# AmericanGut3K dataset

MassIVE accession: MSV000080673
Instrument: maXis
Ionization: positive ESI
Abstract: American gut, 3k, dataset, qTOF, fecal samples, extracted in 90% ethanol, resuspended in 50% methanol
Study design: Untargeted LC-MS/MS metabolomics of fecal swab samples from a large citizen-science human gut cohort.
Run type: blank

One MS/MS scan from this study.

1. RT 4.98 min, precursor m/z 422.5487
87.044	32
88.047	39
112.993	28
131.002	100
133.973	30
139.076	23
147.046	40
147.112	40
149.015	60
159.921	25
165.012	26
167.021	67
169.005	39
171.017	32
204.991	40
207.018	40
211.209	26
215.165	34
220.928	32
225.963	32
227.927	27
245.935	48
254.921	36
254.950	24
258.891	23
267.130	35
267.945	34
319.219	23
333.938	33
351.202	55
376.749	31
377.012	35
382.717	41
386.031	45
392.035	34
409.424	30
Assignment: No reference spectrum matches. Formula: undetermined. By mass alone: 147.112 C6H15N2O2+, 87.044 C4H7O2+.
